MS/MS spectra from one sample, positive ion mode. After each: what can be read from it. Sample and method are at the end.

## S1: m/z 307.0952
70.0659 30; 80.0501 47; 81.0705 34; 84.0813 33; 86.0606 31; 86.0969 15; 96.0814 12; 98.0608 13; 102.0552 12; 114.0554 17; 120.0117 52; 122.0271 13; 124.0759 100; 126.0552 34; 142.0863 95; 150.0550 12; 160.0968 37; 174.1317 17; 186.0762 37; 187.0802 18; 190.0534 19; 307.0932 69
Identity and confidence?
Low-mass fragments fit 160.0968 C7H14NO3+, 150.0550 C8H8NO2+, 142.0863 C7H12NO2+, 126.0552 C6H8NO2+, 124.0759 C7H10NO+, 114.0554 C5H8NO2+, 102.0552 C4H8NO2+, 98.0608 C5H8NO+, 96.0814 C6H10N+, 86.0969 C5H12N+, 86.0606 C4H8NO+, 84.0813 C5H10N+, 81.0705 C6H9+, 80.0501 C5H6N+. Ranked ion formulas (unconfirmed): C11H19N2O6S+, score 0.33. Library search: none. Retention time: 120 s.

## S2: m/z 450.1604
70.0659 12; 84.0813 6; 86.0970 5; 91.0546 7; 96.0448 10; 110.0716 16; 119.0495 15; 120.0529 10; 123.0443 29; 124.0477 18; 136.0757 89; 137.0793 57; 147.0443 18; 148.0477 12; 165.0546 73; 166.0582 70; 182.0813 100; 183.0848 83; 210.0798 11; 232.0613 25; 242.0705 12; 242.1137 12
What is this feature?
Low-mass fragments fit 136.0757 C8H10NO+, 123.0443 C7H7O2+, 110.0716 C5H8N3+, 96.0448 C5H6NO+, 91.0546 C7H7+, 86.0970 C5H12N+, 84.0813 C5H10N+. No formula scored well. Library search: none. Retention time: 122 s.

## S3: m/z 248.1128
70.0294 20 "C3H4NO+ loss of C7H14O5"; 70.0658 54 "C4H8N+ loss of C6H10O6"; 74.0243 19 "C2H4NO2+ loss of C8H14O4"; 74.0607 35 "C3H8NO+ loss of C7H10O5"; 84.0451 20 "C4H6NO+ loss of C6H12O5"; 84.0814 92 "C5H10N+ loss of C5H8O6"; 86.0970 9 "C5H12N+ loss of C5H6O6"; 88.0399 27 "C3H6NO2+ loss of C7H12O4"; 98.0606 11 "C5H8NO+ loss of C5H10O5"; 102.0554 29 "C4H8NO2+ loss of C6H10O4"; 110.0716 13; 114.0553 58 "C5H8NO2+ loss of C5H10O4"; 115.0587 49; 116.0345 13 "C4H6NO3+ loss of C6H12O3"; 120.0658 10 "C4H10NO3+ loss of C6H8O3"; 130.0502 12 "C5H8NO3+ loss of C5H10O3"; 134.0449 33 "C4H8NO4+ loss of C6H10O2"; 134.0966 9 "C9H12N+ loss of CH6O6"; 140.0706 14 "C7H10NO2+ loss of C3H8O4"; 142.0863 100 "C7H12NO2+ loss of C3H6O4"; 148.0605 23 "C5H10NO4+ loss of C5H8O2"; 231.1020 10
What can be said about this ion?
C10H18NO6+; most likely C10H17NO6 as [M+H]+. No structure assigned. (p = 0.81). Retention time: 126 s.

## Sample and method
Organism or sample type: Streptomyces clavuligerus
Acquired on: Q Exactive
Study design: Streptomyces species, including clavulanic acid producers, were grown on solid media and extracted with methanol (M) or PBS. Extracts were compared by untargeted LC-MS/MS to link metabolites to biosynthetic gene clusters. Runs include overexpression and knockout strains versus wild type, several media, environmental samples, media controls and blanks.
Sample: extract: methanol; genotype: nocE overexpression
Data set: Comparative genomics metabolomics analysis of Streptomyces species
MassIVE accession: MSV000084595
